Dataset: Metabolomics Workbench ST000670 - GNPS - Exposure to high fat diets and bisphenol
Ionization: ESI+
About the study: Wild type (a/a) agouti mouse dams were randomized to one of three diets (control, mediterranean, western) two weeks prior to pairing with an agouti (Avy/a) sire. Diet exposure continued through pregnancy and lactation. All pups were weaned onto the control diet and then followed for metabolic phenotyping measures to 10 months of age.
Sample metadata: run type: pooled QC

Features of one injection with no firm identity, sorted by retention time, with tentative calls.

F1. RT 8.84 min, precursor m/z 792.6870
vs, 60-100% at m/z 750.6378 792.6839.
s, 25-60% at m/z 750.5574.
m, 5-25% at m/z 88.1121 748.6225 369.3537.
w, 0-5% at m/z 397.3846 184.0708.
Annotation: Precursor loses C3H6 to 750.6378. By mass alone: 88.1121 C5H14N+.

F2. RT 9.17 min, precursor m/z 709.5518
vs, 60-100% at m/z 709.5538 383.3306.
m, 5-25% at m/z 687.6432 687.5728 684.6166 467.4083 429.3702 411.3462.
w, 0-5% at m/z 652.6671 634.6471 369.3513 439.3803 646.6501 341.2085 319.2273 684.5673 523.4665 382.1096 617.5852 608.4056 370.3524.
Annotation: Tentatively the lipid CE 20:5;O (C47H74O3, [M+Na]+). Another ion of the same compound would help confirm this. (p = 0.56)

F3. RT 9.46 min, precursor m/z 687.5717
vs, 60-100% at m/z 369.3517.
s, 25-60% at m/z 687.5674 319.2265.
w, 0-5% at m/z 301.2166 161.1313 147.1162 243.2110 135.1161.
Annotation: Reads as inorganic or metal-containing ion. A better scan would help confirm this. (p = 0.77)

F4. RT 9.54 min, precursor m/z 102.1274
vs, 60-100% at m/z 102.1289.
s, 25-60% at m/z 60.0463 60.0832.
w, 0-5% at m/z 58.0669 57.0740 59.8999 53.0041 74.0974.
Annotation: Tentative composition C6H16N+.

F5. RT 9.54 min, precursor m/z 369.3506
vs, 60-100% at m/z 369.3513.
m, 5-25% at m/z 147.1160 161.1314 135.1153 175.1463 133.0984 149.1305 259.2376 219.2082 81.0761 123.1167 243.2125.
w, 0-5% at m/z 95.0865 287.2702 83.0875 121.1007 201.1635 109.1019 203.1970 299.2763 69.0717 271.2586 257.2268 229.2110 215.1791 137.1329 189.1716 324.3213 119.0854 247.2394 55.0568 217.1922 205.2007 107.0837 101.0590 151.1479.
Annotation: The ion is C27H45+. A better scan would help confirm this.

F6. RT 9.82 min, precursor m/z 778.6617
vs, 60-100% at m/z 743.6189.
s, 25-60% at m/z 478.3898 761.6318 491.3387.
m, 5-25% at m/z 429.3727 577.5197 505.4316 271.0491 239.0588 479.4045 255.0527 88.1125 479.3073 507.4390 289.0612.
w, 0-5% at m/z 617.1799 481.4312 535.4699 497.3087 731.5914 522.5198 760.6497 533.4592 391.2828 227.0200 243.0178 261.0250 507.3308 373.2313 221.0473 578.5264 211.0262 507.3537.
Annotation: Precursor loses NH3 to 761.6318. By mass alone: 88.1125 C5H14N+.

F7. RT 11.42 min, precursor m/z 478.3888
vs, 60-100% at m/z 88.1129 [C5H14N+].
s, 25-60% at m/z 478.3881 [C29H52NO4+ precursor].
m, 5-25% at m/z 429.3719.
Annotation: Tentative composition C29H52NO4+. (p = 0.85)

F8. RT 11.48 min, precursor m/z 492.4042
vs, 60-100% at m/z 102.1274.
m, 5-25% at m/z 492.4033 [C30H54NO4+ precursor] 413.2656.
w, 0-5% at m/z 436.3411 [C26H46NO4+ (loss of C4H8)] 363.1707 391.2825 475.2936 60.0824.
Annotation: Tentative composition C30H54NO4+. (p = 0.81)
